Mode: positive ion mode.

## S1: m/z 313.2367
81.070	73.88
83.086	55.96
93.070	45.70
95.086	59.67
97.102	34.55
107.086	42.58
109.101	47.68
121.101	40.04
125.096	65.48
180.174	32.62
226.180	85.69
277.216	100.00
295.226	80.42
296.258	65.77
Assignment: C18H33O4+; most likely C18H32O4 as [M+H]+. No structure assigned. It comes off at 294 s.
Peak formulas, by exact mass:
277.216 C18H29O2+ (loss of 2 H2O)
125.096 C8H13O+ (loss of C10H20O3)
109.101 C8H13+
107.086 C8H11+
97.102 C7H13+
95.086 C7H11+
93.070 C7H9+
83.086 C6H11+
81.070 C6H9+

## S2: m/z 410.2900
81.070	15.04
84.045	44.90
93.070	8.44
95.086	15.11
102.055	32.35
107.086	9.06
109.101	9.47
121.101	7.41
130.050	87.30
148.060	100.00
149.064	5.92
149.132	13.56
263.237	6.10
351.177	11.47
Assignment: C23H40NO5+; most likely C23H39NO5 as [M+H]+. No structure assigned. It comes off at 295 s.
Peak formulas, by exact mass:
263.237 C18H31O+ (loss of C5H9NO4)
149.132 C11H17+
148.060 C5H10NO4+
130.050 C5H8NO3+
109.101 C8H13+
107.086 C8H11+
102.055 C4H8NO2+
95.086 C7H11+
93.070 C7H9+
84.045 C4H6NO+
81.070 C6H9+

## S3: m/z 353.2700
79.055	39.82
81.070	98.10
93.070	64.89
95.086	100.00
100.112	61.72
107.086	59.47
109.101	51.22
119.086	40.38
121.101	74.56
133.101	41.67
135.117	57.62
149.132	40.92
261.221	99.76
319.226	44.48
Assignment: Probably MG 18:3, C21H36O4, as [M+H]+. It comes off at 296 s.
Peak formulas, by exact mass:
319.226 C20H31O3+ (loss of CH6O)
261.221 C18H29O+ (loss of C3H8O3)
149.132 C11H17+
135.117 C10H15+
119.086 C9H11+
109.101 C8H13+
107.086 C8H11+
95.086 C7H11+
93.070 C7H9+
81.070 C6H9+
79.055 C6H7+

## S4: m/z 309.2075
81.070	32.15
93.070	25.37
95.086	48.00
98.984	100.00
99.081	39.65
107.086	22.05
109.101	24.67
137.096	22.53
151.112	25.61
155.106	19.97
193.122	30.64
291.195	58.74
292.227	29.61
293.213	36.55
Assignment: Ion formula C18H29O4+; adduct and structure open. It comes off at 296 s.
Peak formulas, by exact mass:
291.195 C18H27O3+ (loss of H2O)
193.122 C12H17O2+ (loss of C6H12O2)
155.106 C9H15O2+ (loss of C9H14O2)
151.112 C10H15O+ (loss of C8H14O3)
137.096 C9H13O+ (loss of C9H16O3)
109.101 C8H13+
107.086 C8H11+
99.081 C6H11O+
95.086 C7H11+
93.070 C7H9+
81.070 C6H9+

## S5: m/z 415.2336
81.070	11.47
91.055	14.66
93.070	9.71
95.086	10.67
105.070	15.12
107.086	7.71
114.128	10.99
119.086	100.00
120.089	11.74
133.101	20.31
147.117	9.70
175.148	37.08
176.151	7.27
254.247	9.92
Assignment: C21H35O8+; most likely C21H34O8 as [M+H]+. No structure assigned. It comes off at 296 s.
Possible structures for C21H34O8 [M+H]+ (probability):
CC(=O)OC(C)C=CC1=C(C)CC(OC2OC(CO)C(O)C(O)C2O)CC1(C)C (in silico) (11%)
something else (89%)
Peak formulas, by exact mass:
175.148 C13H19+
147.117 C11H15+
119.086 C9H11+
107.086 C8H11+
105.070 C8H9+
95.086 C7H11+
93.070 C7H9+
91.055 C7H7+
81.070 C6H9+

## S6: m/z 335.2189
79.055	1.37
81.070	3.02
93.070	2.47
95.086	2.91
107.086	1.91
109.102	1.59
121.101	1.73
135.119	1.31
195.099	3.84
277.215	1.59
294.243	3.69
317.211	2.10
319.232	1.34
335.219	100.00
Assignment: C18H32NaO4+; most likely C18H32O4 as [M+Na]+. No structure assigned. It comes off at 298 s.
Peak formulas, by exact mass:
335.219 precursor
317.211 C18H30NaO3+ (loss of H2O)
195.099 C9H16NaO3+ (loss of C9H16O)
109.102 C8H13+
107.086 C8H11+
95.086 C7H11+
93.070 C7H9+
81.070 C6H9+
79.055 C6H7+

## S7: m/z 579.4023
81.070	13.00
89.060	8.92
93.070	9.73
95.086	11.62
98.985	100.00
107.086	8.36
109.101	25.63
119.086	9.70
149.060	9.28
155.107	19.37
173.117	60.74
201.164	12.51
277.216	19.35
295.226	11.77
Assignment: Candidate ion formulas, none certain: C30H60O8P+ (score 0.18, explains 97%). Small ions: 119.086 C9H11+, 109.101 C8H13+, 107.086 C8H11+, 95.086 C7H11+, 93.070 C7H9+, 89.060 C4H9O2+, 81.070 C6H9+. It comes off at 298 s.

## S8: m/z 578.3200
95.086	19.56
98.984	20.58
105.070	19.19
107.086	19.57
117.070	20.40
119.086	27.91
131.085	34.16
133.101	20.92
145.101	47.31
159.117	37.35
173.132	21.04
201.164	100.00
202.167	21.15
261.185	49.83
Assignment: C27H48NO12+; most likely C27H44O12 as [M+NH4]+. No structure assigned. It comes off at 300 s.
Peak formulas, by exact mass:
261.185 C17H25O2+
201.164 C15H21+
173.132 C13H17+
159.117 C12H15+
145.101 C11H13+
131.085 C10H11+
119.086 C9H11+
117.070 C9H9+
107.086 C8H11+
105.070 C8H9+
95.086 C7H11+

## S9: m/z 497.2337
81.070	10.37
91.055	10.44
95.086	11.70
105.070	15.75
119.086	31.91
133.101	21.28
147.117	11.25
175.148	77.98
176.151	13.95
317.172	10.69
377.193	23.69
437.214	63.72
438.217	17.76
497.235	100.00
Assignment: C23H38NaO10+; most likely C23H38O10 as [M+Na]+. No structure assigned. Another ion of the same compound would help confirm this. It comes off at 300 s.
Peak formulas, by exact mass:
497.235 precursor
437.214 C21H34NaO8+ (loss of C2H4O2)
377.193 C19H30NaO6+ (loss of C4H8O4)
317.172 C17H26NaO4+ (loss of C6H12O6)
175.148 C13H19+
147.117 C11H15+
119.086 C9H11+
105.070 C8H9+
95.086 C7H11+
91.055 C7H7+
81.070 C6H9+

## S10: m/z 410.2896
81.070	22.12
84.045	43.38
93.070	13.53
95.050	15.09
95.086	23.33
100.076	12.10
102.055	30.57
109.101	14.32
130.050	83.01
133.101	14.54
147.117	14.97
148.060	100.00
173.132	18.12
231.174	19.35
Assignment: C23H40NO5+; most likely C23H39NO5 as [M+H]+. No structure assigned. It comes off at 300 s.
Peak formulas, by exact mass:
231.174 C16H23O+ (loss of C7H17NO4)
173.132 C13H17+
148.060 C5H10NO4+
147.117 C11H15+
130.050 C5H8NO3+
109.101 C8H13+
102.055 C4H8NO2+
100.076 C5H10NO+
95.086 C7H11+
95.050 C6H7O+
93.070 C7H9+
84.045 C4H6NO+
81.070 C6H9+

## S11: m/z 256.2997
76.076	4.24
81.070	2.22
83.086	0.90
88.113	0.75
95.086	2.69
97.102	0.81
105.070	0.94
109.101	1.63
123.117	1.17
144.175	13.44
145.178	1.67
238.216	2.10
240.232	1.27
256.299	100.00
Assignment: Ion formula C17H38N+; adduct and structure open. It comes off at 302 s.

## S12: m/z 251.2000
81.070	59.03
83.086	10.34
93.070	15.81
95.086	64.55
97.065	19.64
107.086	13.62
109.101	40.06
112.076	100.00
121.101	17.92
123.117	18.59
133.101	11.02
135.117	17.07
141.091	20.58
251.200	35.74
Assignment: Ion formula C16H27O2+; adduct and structure open. It comes off at 305 s.
Peak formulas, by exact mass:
251.200 precursor
141.091 C8H13O2+ (loss of C8H14)
135.117 C10H15+ (loss of C6H12O2)
123.117 C9H15+ (loss of C7H12O2)
109.101 C8H13+ (loss of C8H14O2)
107.086 C8H11+ (loss of C8H16O2)
97.065 C6H9O+ (loss of C10H18O)
95.086 C7H11+ (loss of C9H16O2)
93.070 C7H9+ (loss of C9H18O2)
83.086 C6H11+ (loss of C10H16O2)
81.070 C6H9+ (loss of C10H18O2)

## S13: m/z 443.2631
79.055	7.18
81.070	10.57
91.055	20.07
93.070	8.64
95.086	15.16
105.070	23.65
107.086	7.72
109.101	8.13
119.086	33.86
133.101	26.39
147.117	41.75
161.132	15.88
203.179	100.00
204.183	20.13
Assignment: C23H39O8+; most likely C23H38O8 as [M+H]+. No structure assigned. It comes off at 315 s.
Possible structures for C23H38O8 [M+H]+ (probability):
Cochliobolin E, CC(=O)OCC1C2C(COC3OC(CO)C(O)C(O)C3O)=C(C)C1(C)CCC2C(C)C (20%)
something else (80%)
Peak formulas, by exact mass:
203.179 C15H23+
161.132 C12H17+
147.117 C11H15+
119.086 C9H11+
109.101 C8H13+
107.086 C8H11+
105.070 C8H9+
95.086 C7H11+
93.070 C7H9+
91.055 C7H7+
81.070 C6H9+
79.055 C6H7+

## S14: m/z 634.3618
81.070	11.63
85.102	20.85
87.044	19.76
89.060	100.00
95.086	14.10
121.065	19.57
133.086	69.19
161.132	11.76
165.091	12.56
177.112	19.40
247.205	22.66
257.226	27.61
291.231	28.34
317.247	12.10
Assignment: Candidate ion formulas, none certain: C27H56NO15+ (score 0.10, explains 100%). Small ions: 161.132 C12H17+, 95.086 C7H11+, 89.060 C4H9O2+, 87.044 C4H7O2+, 85.102 C6H13+, 81.070 C6H9+. Often a marker: 89.060 (polyethylene glycol unit); isomers are possible. It comes off at 321 s.

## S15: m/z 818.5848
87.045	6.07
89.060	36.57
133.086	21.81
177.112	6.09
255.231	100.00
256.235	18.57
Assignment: [M+NH4]+ of C40H80O15; probably CCCCCCCCCCCCCC(=O)OCCOCCOCCOCCOCCOCCOCCOCCOCCOCCOCCOCCOCCO or a near isomer. Likely class: Fatty Acyls. It comes off at 332 s.
Possible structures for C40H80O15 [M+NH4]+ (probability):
CCCCCCCCCCCCCC(=O)OCCOCCOCCOCCOCCOCCOCCOCCOCCOCCOCCOCCOCCO (77%)
something else (23%)
Peak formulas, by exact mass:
255.231 C16H31O2+
177.112 C8H17O4+
89.060 C4H9O2+
87.045 C4H7O2+

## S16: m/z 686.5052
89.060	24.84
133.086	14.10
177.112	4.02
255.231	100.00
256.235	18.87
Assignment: Tentatively CCCCCCCCCCCCCC(=O)OCCOCCOCCOCCOCCOCCOCCOCCOCCOCCO or a related isomer (C34H68O12, [M+NH4]+). It comes off at 333 s.
Possible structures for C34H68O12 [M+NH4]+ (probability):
CCCCCCCCCCCCCC(=O)OCCOCCOCCOCCOCCOCCOCCOCCOCCOCCO (63%)
something else (37%)
Peak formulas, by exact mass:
255.231 C16H31O2+
177.112 C8H17O4+
89.060 C4H9O2+

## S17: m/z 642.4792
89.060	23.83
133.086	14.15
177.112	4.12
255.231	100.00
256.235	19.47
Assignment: Tentatively CCCCCCCCCCCCCC(=O)OCCOCCOCCOCCOCCOCCOCCOCCOCCO or a related isomer (C32H64O11, [M+NH4]+). Likely class: Fatty Acyls. It comes off at 334 s.
Possible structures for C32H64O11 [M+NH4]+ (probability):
CCCCCCCCCCCCCC(=O)OCCOCCOCCOCCOCCOCCOCCOCCOCCO (69%)
something else (31%)
Peak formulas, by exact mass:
255.231 C16H31O2+
177.112 C8H17O4+
89.060 C4H9O2+

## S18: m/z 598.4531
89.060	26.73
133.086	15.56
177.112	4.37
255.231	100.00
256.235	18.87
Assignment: Tentatively CCCCCCCCCCCCCC(=O)OCCOCCOCCOCCOCCOCCOCCOCCO or a related isomer (C30H60O10, [M+NH4]+). Likely class: Fatty Acyls. It comes off at 335 s.
Possible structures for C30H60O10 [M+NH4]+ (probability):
CCCCCCCCCCCCCC(=O)OCCOCCOCCOCCOCCOCCOCCOCCO (66%)
something else (34%)
Peak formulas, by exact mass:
255.231 C16H31O2+
177.112 C8H17O4+
89.060 C4H9O2+

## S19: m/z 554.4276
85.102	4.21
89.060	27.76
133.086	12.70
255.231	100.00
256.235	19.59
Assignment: [M+NH4]+ of C28H56O9; probably CCCCCCCCCCCCCC(=O)OCCOCCOCCOCCOCCOCCOCCO or a near isomer. It comes off at 335 s.
Possible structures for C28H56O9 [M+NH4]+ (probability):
CCCCCCCCCCCCCC(=O)OCCOCCOCCOCCOCCOCCOCCO (73%)
something else (27%)
Peak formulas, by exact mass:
255.231 C16H31O2+
89.060 C4H9O2+
85.102 C6H13+

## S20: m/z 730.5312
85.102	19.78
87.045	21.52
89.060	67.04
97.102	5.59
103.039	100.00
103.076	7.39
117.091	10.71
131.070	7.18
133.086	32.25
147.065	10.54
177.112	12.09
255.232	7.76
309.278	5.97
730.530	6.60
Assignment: Tentatively CCCCCCCCCCCCCCOCCOCCOCCOCCOCCOCCOCCOCCOCCOCCOCC(=O)O or a related isomer (C36H72O13, [M+NH4]+). It comes off at 339 s.
Possible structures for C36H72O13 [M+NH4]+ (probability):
CCCCCCCCCCCCCCOCCOCCOCCOCCOCCOCCOCCOCCOCCOCCOCC(=O)O (38%)
something else (62%)
Peak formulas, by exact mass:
730.530 precursor
309.278 C20H37O2+
255.232 C16H31O2+
177.112 C8H17O4+
147.065 C6H11O4+
131.070 C6H11O3+
117.091 C6H13O2+
103.076 C5H11O2+
103.039 C4H7O3+
97.102 C7H13+
89.060 C4H9O2+
87.045 C4H7O2+
85.102 C6H13+

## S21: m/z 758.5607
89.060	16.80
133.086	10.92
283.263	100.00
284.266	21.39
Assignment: [M+NH4]+ of C38H76O13; probably CCCCCCCCCCCCCCCC(=O)OCCOCCOCCOCCOCCOCCOCCOCCOCCOCCOCCO or a near isomer. Likely class: Fatty Acyls. It comes off at 345 s.
Possible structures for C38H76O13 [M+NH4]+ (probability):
CCCCCCCCCCCCCCCC(=O)OCCOCCOCCOCCOCCOCCOCCOCCOCCOCCOCCO (72%)
something else (28%)
Peak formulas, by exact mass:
283.263 C18H35O2+
89.060 C4H9O2+

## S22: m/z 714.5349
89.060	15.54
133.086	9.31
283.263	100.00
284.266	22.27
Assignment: [M+NH4]+ of C36H72O12; probably CCCCCCCCCCCCCCCC(=O)OCCOCCOCCOCCOCCOCCOCCOCCOCCOCCO or a near isomer. Likely class: Fatty Acyls. It comes off at 345 s.
Possible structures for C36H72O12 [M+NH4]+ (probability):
CCCCCCCCCCCCCCCC(=O)OCCOCCOCCOCCOCCOCCOCCOCCOCCOCCO (74%)
something else (26%)
Peak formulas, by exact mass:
283.263 C18H35O2+
89.060 C4H9O2+

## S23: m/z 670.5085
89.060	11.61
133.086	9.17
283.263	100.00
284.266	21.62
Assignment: [M+NH4]+ of C34H68O11; probably CCCCCCCCCCCCCCCC(=O)OCCOCCOCCOCCOCCOCCOCCOCCOCCO or a near isomer. It comes off at 346 s.
Possible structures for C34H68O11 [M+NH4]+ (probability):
CCCCCCCCCCCCCCCC(=O)OCCOCCOCCOCCOCCOCCOCCOCCOCCO (71%)
something else (29%)
Peak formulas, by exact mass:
283.263 C18H35O2+
89.060 C4H9O2+

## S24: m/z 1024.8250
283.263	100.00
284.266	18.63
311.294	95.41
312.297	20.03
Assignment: Best ion formula, uncertain: C56H114NO14+. It comes off at 348 s.
Possible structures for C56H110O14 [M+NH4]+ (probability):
CCCCCCCCCCCCCCCCCC(=O)OCCOCCOCCOCCOCCOCCOCCOCCOCCOCCOCCOC(=O)CCCCCCCCCCCCCCC (39%)
something else (61%)
Peak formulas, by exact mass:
311.294 C20H39O2+
283.263 C18H35O2+

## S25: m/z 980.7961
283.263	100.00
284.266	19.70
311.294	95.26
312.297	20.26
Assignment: Tentatively CCCCCCCCCCCCCCCCCC(=O)OCCOCCOCCOCCOCCOCCOCCOCCOCCOCCOC(=O)CCCCCCCCCCCCCCC or a related isomer (C54H106O13, [M+NH4]+). It comes off at 350 s.
Possible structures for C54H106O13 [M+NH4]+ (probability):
CCCCCCCCCCCCCCCCCC(=O)OCCOCCOCCOCCOCCOCCOCCOCCOCCOCCOC(=O)CCCCCCCCCCCCCCC (60%)
something else (40%)
Peak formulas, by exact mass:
311.294 C20H39O2+
283.263 C18H35O2+

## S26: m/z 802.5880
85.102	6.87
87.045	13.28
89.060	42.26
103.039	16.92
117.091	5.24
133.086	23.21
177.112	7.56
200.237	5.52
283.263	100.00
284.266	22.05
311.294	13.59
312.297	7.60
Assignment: Tentatively CCCCCCCCCCCCCCCC(=O)OCCOCCOCCOCCOCCOCCOCCOCCOCCOCCOCCOCCO or a related isomer (C40H80O14, [M+NH4]+). Likely class: Fatty Acyls. It comes off at 352 s.
Possible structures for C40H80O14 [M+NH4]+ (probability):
CCCCCCCCCCCCCCCC(=O)OCCOCCOCCOCCOCCOCCOCCOCCOCCOCCOCCOCCO (69%)
something else (31%)
Peak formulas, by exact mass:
311.294 C20H39O2+
283.263 C18H35O2+
200.237 C13H30N+
177.112 C8H17O4+
117.091 C6H13O2+
103.039 C4H7O3+
89.060 C4H9O2+
87.045 C4H7O2+
85.102 C6H13+

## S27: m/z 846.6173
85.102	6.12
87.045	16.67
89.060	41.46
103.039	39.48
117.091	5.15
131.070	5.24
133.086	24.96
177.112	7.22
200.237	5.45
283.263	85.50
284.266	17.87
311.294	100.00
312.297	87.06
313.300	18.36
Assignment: Tentatively CCCCCCCCCCCCCCCC(=O)OCCOCCOCCOCCOCCOCCOCCOCCOCCOCCOCCOCCOCCO or a related isomer (C42H84O15, [M+NH4]+). A better scan would help confirm this. It comes off at 352 s.
Possible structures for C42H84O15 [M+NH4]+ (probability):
CCCCCCCCCCCCCCCC(=O)OCCOCCOCCOCCOCCOCCOCCOCCOCCOCCOCCOCCOCCO (62%)
something else (38%)
Peak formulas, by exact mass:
311.294 C20H39O2+
283.263 C18H35O2+
200.237 C13H30N+
177.112 C8H17O4+
131.070 C6H11O3+
117.091 C6H13O2+
103.039 C4H7O3+
89.060 C4H9O2+
87.045 C4H7O2+
85.102 C6H13+

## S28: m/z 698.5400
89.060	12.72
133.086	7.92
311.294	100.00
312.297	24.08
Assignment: [M+NH4]+ of C36H72O11; probably CCCCCCCCCCCCCCCCCC(=O)OCCOCCOCCOCCOCCOCCOCCOCCOCCO or a near isomer. It comes off at 358 s.
Possible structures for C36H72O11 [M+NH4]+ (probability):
CCCCCCCCCCCCCCCCCC(=O)OCCOCCOCCOCCOCCOCCOCCOCCOCCO (74%)
something else (26%)
Peak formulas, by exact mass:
311.294 C20H39O2+
89.060 C4H9O2+

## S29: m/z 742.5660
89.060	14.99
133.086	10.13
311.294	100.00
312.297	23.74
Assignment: Tentatively CCCCCCCCCCCCCCCCCC(=O)OCCOCCOCCOCCOCCOCCOCCOCCOCCOCCO or a related isomer (C38H76O12, [M+NH4]+). Likely class: Fatty Acyls. It comes off at 358 s.
Possible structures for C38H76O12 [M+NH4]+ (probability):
CCCCCCCCCCCCCCCCCC(=O)OCCOCCOCCOCCOCCOCCOCCOCCOCCOCCO (69%)
something else (31%)
Peak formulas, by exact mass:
311.294 C20H39O2+
89.060 C4H9O2+

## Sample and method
Organism: Homo sapiens
Mass spectrometer: Q Exactive
Preparation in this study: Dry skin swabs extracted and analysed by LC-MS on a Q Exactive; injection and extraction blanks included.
This injection: time: 14 days since placement; clinical group: post rupture; material: skin swab, left hip (dry swab)
Study: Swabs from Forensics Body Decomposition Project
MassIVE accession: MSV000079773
